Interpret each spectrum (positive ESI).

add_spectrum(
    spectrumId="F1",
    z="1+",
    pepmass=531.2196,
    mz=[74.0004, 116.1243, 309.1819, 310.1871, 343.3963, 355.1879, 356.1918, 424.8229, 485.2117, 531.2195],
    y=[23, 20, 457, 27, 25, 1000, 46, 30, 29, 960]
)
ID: C26H36NaO10+; most likely C26H36O10 as [M+Na]+. No structure assigned. Eluted at 312 s.
Fragment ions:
- 309.1819: C19H26NaO2+
- 355.1879: C20H28NaO4+
- 531.2195: C26H36NaO10+ precursor

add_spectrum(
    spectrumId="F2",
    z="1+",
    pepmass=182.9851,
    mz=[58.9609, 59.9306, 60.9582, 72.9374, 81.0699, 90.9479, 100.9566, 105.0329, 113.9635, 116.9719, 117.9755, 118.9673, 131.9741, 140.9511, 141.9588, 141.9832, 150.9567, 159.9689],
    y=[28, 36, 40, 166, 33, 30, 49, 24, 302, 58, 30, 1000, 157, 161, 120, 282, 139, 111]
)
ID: Likely inorganic or metal-containing ion. Eluted at 313 s.

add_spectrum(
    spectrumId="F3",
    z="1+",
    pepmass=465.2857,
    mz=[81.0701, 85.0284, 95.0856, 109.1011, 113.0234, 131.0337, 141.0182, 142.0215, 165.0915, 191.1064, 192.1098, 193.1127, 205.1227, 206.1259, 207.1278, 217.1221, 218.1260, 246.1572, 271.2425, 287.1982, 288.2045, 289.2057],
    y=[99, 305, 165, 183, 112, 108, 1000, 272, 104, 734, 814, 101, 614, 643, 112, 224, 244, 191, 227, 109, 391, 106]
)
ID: Fragments with one fitting formula: 141.0182 C6H5O4+, 131.0337 C5H7O4+, 113.0234 C5H5O3+, 109.1011 C8H13+, 95.0856 C7H11+, 85.0284 C4H5O2+, 81.0701 C6H9+. Eluted at 314 s.

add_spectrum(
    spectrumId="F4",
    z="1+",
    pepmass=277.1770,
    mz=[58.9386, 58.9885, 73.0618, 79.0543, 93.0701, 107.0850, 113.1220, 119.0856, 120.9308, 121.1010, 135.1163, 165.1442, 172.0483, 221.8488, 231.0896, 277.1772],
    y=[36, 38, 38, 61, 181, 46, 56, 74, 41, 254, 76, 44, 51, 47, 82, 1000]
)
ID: Best ion formula, uncertain: C15H26NaO3+. A better scan would help confirm this. Eluted at 314 s.
Fragment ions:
- 79.0543: C6H7+
- 93.0701: C7H9+
- 107.0850: C8H11+
- 119.0856: C9H11+
- 121.1010: C9H13+
- 135.1163: C10H15+
- 277.1772: C15H26NaO3+ precursor

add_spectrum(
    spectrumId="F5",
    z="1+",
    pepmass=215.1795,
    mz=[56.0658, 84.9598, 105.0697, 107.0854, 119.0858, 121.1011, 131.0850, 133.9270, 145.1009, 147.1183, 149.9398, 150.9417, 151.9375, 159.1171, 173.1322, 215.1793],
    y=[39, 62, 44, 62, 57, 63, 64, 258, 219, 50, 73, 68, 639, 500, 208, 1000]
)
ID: Ion formula C16H23+; adduct and structure open. A better scan would help confirm this. Eluted at 315 s.

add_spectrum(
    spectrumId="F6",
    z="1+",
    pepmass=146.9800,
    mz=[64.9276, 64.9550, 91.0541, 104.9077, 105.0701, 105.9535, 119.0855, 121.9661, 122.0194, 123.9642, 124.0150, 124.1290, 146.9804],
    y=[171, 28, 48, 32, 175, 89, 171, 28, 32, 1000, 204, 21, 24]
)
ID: Likely inorganic or metal-containing ion. A better scan would help confirm this. Eluted at 316 s.

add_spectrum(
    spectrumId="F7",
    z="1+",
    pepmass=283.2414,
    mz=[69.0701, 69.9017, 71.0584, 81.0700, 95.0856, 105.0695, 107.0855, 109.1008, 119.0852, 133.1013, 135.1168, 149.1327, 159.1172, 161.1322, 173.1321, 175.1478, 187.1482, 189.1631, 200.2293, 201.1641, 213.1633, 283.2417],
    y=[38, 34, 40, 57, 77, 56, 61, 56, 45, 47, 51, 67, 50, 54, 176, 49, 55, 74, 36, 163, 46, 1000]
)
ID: Best ion formula, uncertain: C21H31+. Eluted at 317 s.
Fragment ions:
- 69.0701: C5H9+
- 81.0700: C6H9+
- 95.0856: C7H11+
- 105.0695: C8H9+
- 107.0855: C8H11+
- 109.1008: C8H13+
- 119.0852: C9H11+
- 133.1013: C10H13+
- 135.1168: C10H15+
- 149.1327: C11H17+
- 159.1172: C12H15+
- 161.1322: C12H17+
- 173.1321: C13H17+
- 175.1478: C13H19+
- 187.1482: C14H19+ (loss of C7H12)
- 189.1631: C14H21+ (loss of C7H10)
- 201.1641: C15H21+ (loss of C6H10)
- 213.1633: C16H21+ (loss of C5H10)
- 283.2417: C21H31+ precursor

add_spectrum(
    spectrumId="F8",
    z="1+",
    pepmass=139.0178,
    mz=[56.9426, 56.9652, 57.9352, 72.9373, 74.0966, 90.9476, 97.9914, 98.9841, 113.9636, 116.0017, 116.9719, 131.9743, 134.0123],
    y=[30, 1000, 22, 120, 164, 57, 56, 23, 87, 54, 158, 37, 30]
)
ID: Likely inorganic or metal-containing ion. Eluted at 317 s.

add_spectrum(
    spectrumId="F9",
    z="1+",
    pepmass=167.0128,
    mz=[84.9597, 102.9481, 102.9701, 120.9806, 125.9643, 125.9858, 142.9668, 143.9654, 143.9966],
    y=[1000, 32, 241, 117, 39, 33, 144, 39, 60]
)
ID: Likely inorganic or metal-containing ion. Eluted at 318 s.

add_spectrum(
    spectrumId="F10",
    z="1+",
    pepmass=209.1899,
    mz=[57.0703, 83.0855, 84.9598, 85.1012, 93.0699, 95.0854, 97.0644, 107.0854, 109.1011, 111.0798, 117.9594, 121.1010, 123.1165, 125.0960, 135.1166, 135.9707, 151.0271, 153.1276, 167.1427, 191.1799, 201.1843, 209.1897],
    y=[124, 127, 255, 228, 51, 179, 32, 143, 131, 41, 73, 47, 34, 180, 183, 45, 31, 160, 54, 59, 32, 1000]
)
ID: Ion formula C14H25O+; adduct and structure open. Eluted at 318 s.
Structure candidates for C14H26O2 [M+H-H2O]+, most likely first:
- 2,4,7,9-Tetramethyl-5-decyne-4,7-diol, CC(C)CC(C)(O)C#CC(C)(O)CC(C)C (30%)
- none of these (70%)
Fragment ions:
- 57.0703: C4H9+
- 83.0855: C6H11+
- 85.1012: C6H13+
- 93.0699: C7H9+
- 95.0854: C7H11+
- 97.0644: C6H9O+
- 107.0854: C8H11+
- 109.1011: C8H13+
- 111.0798: C7H11O+ (loss of C7H14)
- 121.1010: C9H13+ (loss of C5H12O)
- 123.1165: C9H15+ (loss of C5H10O)
- 125.0960: C8H13O+ (loss of C6H12)
- 135.1166: C10H15+ (loss of C4H10O)
- 153.1276: C10H17O+ (loss of C4H8)
- 167.1427: C11H19O+ (loss of C3H6)
- 191.1799: C14H23+ (loss of H2O)
- 209.1897: C14H25O+ precursor

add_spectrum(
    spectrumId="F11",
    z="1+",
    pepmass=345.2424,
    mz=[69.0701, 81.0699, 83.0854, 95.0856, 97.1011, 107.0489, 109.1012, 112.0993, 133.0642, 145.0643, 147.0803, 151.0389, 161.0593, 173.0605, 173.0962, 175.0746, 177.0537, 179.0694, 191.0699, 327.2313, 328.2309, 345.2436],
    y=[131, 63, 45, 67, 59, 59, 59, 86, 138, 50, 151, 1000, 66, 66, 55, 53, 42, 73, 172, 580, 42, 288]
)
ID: Tentatively anacardic acid diene, CCCC=CCC=CCCCCCCCc1cccc(O)c1C(=O)O or a related isomer (C22H32O3, [M+H]+). Eluted at 321 s.
Structure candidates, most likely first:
- anacardic acid diene, CCCC=CCC=CCCCCCCCc1cccc(O)c1C(=O)O as [M+H]+ (29%)
- 6-((Z)-14-hydroxypentadec-8-en-1-yl)salicylic acid, CC(O)CCCCC=CCCCCCCCc1cccc(O)c1C(=O)O as [M+H-H2O]+ (5%)
- 2-hydroxy-6-[(E)-7-hydroxypentadec-8-enyl]benzoic acid, CCCCCCC=CC(O)CCCCCCc1cccc(O)c1C(=O)O as [M+H-H2O]+ (3%)
- none of these (63%)
Fragment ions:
- 69.0701: C5H9+
- 81.0699: C6H9+
- 83.0854: C6H11+
- 95.0856: C7H11+
- 97.1011: C7H13+
- 107.0489: C7H7O+
- 109.1012: C8H13+
- 133.0642: C9H9O+
- 145.0643: C10H9O+
- 147.0803: C10H11O+
- 151.0389: C8H7O3+
- 161.0593: C10H9O2+
- 173.0605: C11H9O2+
- 173.0962: C12H13O+
- 175.0746: C11H11O2+
- 177.0537: C10H9O3+
- 179.0694: C10H11O3+
- 191.0699: C11H11O3+
- 327.2313: C22H31O2+ (loss of H2O)
- 345.2436: C22H33O3+ precursor

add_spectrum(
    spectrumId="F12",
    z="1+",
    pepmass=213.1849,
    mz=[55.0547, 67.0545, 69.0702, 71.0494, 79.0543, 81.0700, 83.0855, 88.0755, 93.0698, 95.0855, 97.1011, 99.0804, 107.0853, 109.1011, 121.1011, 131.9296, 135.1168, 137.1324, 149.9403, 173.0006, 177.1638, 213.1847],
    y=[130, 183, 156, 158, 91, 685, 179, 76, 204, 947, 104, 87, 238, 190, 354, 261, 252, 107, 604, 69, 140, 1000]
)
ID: C13H25O2+; most likely C13H24O2 as [M+H]+. No structure assigned. Eluted at 322 s.
Fragment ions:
- 55.0547: C4H7+
- 67.0545: C5H7+
- 69.0702: C5H9+
- 71.0494: C4H7O+
- 79.0543: C6H7+
- 81.0700: C6H9+
- 83.0855: C6H11+
- 93.0698: C7H9+
- 95.0855: C7H11+
- 97.1011: C7H13+
- 99.0804: C6H11O+
- 107.0853: C8H11+
- 109.1011: C8H13+
- 135.1168: C10H15+ (loss of C3H10O2)
- 137.1324: C10H17+ (loss of C3H8O2)
- 177.1638: C13H21+ (loss of 2 H2O)
- 213.1847: C13H25O2+ precursor

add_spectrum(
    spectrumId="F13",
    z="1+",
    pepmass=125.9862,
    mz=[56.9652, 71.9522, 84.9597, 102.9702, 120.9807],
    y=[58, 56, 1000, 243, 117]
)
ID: Reads as calcium adduct ion (CaC3H4NO2+). Eluted at 322 s.

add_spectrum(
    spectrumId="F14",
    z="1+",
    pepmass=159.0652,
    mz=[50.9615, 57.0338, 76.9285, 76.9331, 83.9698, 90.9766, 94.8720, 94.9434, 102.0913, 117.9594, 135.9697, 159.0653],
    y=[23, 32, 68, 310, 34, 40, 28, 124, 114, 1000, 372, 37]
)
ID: Likely inorganic or metal-containing ion. Eluted at 323 s.

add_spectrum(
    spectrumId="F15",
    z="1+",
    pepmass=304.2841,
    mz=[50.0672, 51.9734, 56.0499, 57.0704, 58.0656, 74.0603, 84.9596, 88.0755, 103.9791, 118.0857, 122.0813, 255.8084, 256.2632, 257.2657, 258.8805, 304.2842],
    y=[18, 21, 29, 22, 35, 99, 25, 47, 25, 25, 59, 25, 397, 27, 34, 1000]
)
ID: Tentatively N,N-bis(2-hydroxyethyl)tridecan-1-amine oxide, CCCCCCCCCCCCC[N+]([O-])(CCO)CCO or a related isomer (C17H37NO3, [M+H]+). Likely class: Organonitrogen compounds. Eluted at 324 s.
Structure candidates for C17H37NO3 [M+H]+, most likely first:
- N,N-bis(2-hydroxyethyl)tridecan-1-amine oxide, CCCCCCCCCCCCC[N+]([O-])(CCO)CCO (53%)
- none of these (47%)
Fragment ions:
- 56.0499: C3H6N+
- 57.0704: C4H9+
- 58.0656: C3H8N+
- 74.0603: C3H8NO+
- 88.0755: C4H10NO+
- 118.0857: C5H12NO2+
- 122.0813: C4H12NO3+
- 256.2632: C16H34NO+ (loss of CH4O2)
- 304.2842: C17H38NO3+ precursor

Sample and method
Species: Homo sapiens
MS platform: Q Exactive
Preparation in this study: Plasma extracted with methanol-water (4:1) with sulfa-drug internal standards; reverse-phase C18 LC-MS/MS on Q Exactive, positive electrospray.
Time: Visit1
Extract: methanol-water (4:1)
Clinical group: sleep deprivation
Method: C18 positive mode Q Exactive
Material: blood plasma
Sampling clock time: 11:15
Title: ONR Primary - Human-Plasma
